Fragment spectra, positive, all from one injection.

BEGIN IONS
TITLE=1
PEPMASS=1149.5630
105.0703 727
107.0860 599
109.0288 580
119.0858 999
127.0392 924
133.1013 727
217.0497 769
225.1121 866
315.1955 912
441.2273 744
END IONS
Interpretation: Tentative composition C62H85O20+. Confidence 0.57. Energy setting: 27.5.
Peak formulas, by exact mass: 441.2273 C26H33O6+ | 315.1955 C20H27O3+ | 225.1121 C12H17O4+ | 217.0497 C12H9O4+ | 133.1013 C10H13+ | 127.0392 C6H7O3+ | 119.0858 C9H11+ | 109.0288 C6H5O2+ | 107.0860 C8H11+ | 105.0703 C8H9+

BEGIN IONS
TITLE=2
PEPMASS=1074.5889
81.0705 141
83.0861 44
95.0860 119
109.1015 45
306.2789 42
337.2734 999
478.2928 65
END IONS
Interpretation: Low-mass fragments fit 95.0860 C7H11+, 81.0705 C6H9+. No confident formula. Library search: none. Energy setting: 27.5.

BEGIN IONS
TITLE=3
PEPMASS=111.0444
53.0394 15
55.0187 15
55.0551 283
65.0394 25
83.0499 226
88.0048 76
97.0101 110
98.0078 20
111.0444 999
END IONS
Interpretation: C6H7O2+; most likely C6H6O2 as [M+H]+. No structure assigned. Confidence 0.71. Energy setting: 27.5.
Chance of each structure for C6H6O2 [M+H]+: 27% 5-Methylfurfural, Cc1ccc(C=O)o1 | 7% Hydroquinone, Oc1ccc(O)cc1 | 3% 2H-pyran-4-carbaldehyde, O=CC1=CCOC=C1 | 63% something else
Peak formulas, by exact mass: 111.0444 C6H7O2+ precursor | 83.0499 C5H7O+ loss of CO | 65.0394 C5H5+ loss of CH2O2 | 55.0551 C4H7+ loss of C2O2 | 55.0187 C3H3O+ loss of C3H4O | 53.0394 C4H5+ loss of C2H2O2

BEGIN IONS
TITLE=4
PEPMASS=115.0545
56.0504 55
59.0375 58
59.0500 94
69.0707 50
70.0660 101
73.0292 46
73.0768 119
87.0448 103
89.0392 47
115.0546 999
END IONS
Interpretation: Low-mass fragments fit 89.0392 C7H5+. No confident formula. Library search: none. Energy setting: 27.5.

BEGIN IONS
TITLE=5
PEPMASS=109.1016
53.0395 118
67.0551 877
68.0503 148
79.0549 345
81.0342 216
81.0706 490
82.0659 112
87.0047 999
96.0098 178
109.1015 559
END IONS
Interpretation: Composition C8H13+; not identified further. Confidence 1.00. Energy setting: 27.5.
Peak formulas, by exact mass: 109.1015 C8H13+ precursor | 81.0706 C6H9+ loss of C2H4 | 79.0549 C6H7+ loss of C2H6 | 67.0551 C5H7+ loss of C3H6 | 53.0395 C4H5+ loss of C4H8

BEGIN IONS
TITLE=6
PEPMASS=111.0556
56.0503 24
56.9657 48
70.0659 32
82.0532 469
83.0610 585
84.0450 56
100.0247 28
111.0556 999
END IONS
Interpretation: Likely Imidazole-4-acetaldehyde, O=CCc1c[nH]cn1 (C5H6N2O, [M+H]+). Likely class: Azoles. Confidence 0.81. Energy setting: 27.5.
Chance of each structure for C5H6N2O [M+H]+: 81% Imidazole-4-acetaldehyde, O=CCc1c[nH]cn1 | 19% something else
Peak formulas, by exact mass: 111.0556 C5H7N2O+ precursor | 84.0450 C4H6NO+ loss of HCN | 83.0610 C4H7N2+ loss of CO | 56.0503 C3H6N+ loss of C2HNO

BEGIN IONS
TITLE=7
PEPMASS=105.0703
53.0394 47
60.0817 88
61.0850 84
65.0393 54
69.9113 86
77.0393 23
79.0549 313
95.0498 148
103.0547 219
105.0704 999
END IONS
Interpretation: Composition C8H9+; not identified further. Energy setting: 27.5.

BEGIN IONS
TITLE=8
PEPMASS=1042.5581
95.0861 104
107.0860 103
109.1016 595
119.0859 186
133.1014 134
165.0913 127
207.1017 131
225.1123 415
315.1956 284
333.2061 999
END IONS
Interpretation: Tentative composition C52H84NO20+. Confidence 0.57. Energy setting: 27.5.
Peak formulas, by exact mass: 333.2061 C20H29O4+ | 315.1956 C20H27O3+ | 225.1123 C12H17O4+ | 207.1017 C12H15O3+ | 165.0913 C10H13O2+ | 133.1014 C10H13+ | 119.0859 C9H11+ | 109.1016 C8H13+ | 107.0860 C8H11+ | 95.0861 C7H11+

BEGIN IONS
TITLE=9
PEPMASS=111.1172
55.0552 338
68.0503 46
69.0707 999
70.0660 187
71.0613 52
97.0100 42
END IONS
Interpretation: Losses from the precursor: C3H6 to 69.0707, C4H8 to 55.0552. No confident formula. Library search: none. Energy setting: 27.5.

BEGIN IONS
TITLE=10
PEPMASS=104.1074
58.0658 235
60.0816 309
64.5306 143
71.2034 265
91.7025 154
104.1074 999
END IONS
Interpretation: Choline, C[N+](C)(C)CCO; C5H14NO, [M]+. No standard was run. Energy setting: 27.5.

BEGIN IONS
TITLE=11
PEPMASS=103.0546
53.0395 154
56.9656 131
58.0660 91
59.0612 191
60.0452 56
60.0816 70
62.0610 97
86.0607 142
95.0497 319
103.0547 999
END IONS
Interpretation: Tentative composition C8H7+. This spectrum alone may not be enough to confirm it. Energy setting: 27.5.

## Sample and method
Species named by the depositors: Solidago canadensis
Mass spectrometer: Q Exactive
Dataset: Reference metabolome of Solidago canadensis, several tissues, redundant spectra removed
